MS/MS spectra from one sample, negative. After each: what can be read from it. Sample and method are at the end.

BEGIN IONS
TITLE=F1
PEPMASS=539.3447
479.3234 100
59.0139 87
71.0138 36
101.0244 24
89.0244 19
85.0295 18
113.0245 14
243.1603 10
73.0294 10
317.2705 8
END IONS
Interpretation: Ion formula probably C26H51O11-. Confidence 0.79. Energy setting: 27.5.
Fragment ions: 59.0139 C2H3O2-; 71.0138 C3H3O2-; 73.0294 C3H5O2-; 85.0295 C4H5O2-; 89.0244 C3H5O3-; 101.0244 C4H5O3-; 113.0245 C5H5O3-; 243.1603 C13H23O4-; 317.2705 C18H37O4-; 479.3234 C24H47O9- (loss of C2H4O2)

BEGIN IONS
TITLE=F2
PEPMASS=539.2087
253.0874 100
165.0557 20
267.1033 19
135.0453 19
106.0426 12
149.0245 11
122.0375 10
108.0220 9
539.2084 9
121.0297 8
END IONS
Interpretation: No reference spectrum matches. Candidate ion formulas, none certain: C33H31O7- (score 0.28, explains 95%). Energy setting: 27.5.

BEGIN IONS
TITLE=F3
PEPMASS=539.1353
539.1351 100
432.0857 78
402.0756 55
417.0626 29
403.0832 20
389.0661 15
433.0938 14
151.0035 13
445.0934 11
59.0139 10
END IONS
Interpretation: Ion formula probably C31H23O9-. Confidence 0.54. Energy setting: 27.5.
Fragment ions: 59.0139 C2H3O2-; 389.0661 C22H13O7-; 402.0756 C23H14O7-•; 403.0832 C23H15O7-; 417.0626 C23H13O8-; 432.0857 C24H16O8-•; 433.0938 C24H17O8-; 445.0934 C25H17O8- (loss of C6H6O); 539.1351 precursor

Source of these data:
Species named by the depositors: Cercis glabra
Mass spectrometer: Q Exactive
Title: Reference metabolome of Cercis glabra, several tissues, redundant spectra removed
